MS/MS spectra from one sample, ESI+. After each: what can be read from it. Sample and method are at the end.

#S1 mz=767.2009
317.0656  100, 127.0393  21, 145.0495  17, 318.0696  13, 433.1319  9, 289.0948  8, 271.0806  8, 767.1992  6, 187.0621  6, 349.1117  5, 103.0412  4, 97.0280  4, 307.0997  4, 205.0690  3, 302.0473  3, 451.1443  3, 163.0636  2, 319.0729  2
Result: Ion C34H39O20+, likely [M+H]+ of C34H38O20; structure open. Eluted at 198 s.
Assigned peaks: 767.1992 precursor | 433.1319 C25H21O7+ | 317.0656 C16H13O7+ | 289.0948 C12H17O8+ | 271.0806 C12H15O7+ | 187.0621 C8H11O5+ | 145.0495 C6H9O4+ | 127.0393 C6H7O3+
Candidates for C34H38O20 [M+H]+, with the chance of each: COc1cc(-c2oc3cc(O)cc(O)c3c(=O)c2OC2OC(COC(=O)CC(C)(O)CC(=O)O)C(O)C(O)C2OC2OC(C)C(=O)C(O)C2O)ccc1O (in silico), p=0.11 | not listed, p=0.89

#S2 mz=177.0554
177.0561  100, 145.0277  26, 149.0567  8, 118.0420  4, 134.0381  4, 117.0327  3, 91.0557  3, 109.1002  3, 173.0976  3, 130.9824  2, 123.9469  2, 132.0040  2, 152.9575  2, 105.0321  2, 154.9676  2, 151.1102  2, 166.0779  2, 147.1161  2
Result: Ion C10H9O3+, likely [M+H]+ of C10H8O3; structure open. Eluted at 202 s.

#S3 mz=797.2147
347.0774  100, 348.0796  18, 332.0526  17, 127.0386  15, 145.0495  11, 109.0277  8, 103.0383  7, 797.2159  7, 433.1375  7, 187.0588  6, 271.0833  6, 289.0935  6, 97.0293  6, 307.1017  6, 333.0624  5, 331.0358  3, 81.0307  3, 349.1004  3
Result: Ion C35H41O21+, likely [M+H]+ of C35H40O21; structure open. Eluted at 199 s.
Assigned peaks: 797.2159 precursor | 433.1375 C18H25O12+ | 347.0774 C17H15O8+ | 333.0624 C16H13O8+ | 332.0526 C16H12O8+• | 307.1017 C12H19O9+ | 289.0935 C12H17O8+ | 271.0833 C12H15O7+ | 145.0495 C6H9O4+ | 127.0386 C6H7O3+ | 109.0277 C6H5O2+ | 103.0383 C4H7O3+ | 97.0293 C5H5O2+

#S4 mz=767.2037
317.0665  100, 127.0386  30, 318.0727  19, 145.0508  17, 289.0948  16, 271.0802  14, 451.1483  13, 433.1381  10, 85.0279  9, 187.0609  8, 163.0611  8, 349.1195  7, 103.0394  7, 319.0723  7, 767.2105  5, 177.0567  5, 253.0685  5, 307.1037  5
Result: Ion C34H39O20+, likely [M+H]+ of C34H38O20; structure open. Eluted at 199 s.
Assigned peaks: 767.2105 precursor | 451.1483 C18H27O13+ | 433.1381 C18H25O12+ | 317.0665 C16H13O7+ | 307.1037 C12H19O9+ | 289.0948 C12H17O8+ | 187.0609 C8H11O5+ | 177.0567 C10H9O3+ | 163.0611 C6H11O5+ | 145.0508 C6H9O4+ | 127.0386 C6H7O3+ | 103.0394 C4H7O3+ | 85.0279 C4H5O2+
Candidates for C34H38O20 [M+H]+, with the chance of each: COc1cc(-c2oc3cc(O)cc(O)c3c(=O)c2OC2OC(COC(=O)CC(C)(O)CC(=O)O)C(O)C(O)C2OC2OC(C)C(=O)C(O)C2O)ccc1O (in silico), p=0.11 | not listed, p=0.89

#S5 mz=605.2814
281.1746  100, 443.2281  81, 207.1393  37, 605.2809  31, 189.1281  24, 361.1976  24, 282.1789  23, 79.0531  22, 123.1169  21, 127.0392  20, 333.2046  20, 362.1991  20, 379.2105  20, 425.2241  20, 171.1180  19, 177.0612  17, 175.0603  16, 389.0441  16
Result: Losses from the precursor: C6H10O5 to 443.2281, C12H20O10 to 281.1746. Eluted at 204 s.

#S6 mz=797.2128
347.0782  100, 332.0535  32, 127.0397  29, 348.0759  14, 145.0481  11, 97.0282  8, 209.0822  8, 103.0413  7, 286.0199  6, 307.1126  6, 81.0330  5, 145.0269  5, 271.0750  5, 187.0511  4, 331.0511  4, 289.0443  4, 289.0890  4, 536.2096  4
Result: Best ion formula, uncertain: C35H41O21+. Eluted at 198 s.
Assigned peaks: 347.0782 C17H15O8+ | 332.0535 C16H12O8+• | 331.0511 C9H15O13+ | 307.1126 C23H15O+ | 271.0750 C19H11O2+ | 209.0822 C11H13O4+ | 127.0397 C6H7O3+ | 97.0282 C5H5O2+ | 81.0330 C5H5O+

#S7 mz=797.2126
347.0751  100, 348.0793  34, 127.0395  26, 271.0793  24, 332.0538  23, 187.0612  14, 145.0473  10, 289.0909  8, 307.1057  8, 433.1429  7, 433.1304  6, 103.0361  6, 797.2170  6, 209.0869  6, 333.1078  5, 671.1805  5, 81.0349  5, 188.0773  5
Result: Ion C35H41O21+, likely [M+H]+ of C35H40O21; structure open. Eluted at 197 s.
Assigned peaks: 797.2170 precursor | 671.1805 C29H35O18+ (loss of C6H6O3) | 433.1429 C29H21O4+ | 433.1304 C25H21O7+ | 347.0751 C17H15O8+ | 332.0538 C16H12O8+• | 307.1057 C12H19O9+ | 289.0909 C12H17O8+ | 187.0612 C8H11O5+ | 127.0395 C6H7O3+ | 81.0349 C5H5O+

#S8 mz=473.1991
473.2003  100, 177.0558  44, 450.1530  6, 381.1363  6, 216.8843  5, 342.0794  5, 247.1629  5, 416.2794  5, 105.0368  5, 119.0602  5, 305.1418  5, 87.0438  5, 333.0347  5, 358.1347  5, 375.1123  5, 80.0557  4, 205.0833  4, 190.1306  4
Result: Unknown. Eluted at 198 s.

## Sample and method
Organism or sample type: Citrus sinensis
Acquired on: maXis 4G
Strain: Valencia orange
Material: leaf
Extract: ethanol
Dataset: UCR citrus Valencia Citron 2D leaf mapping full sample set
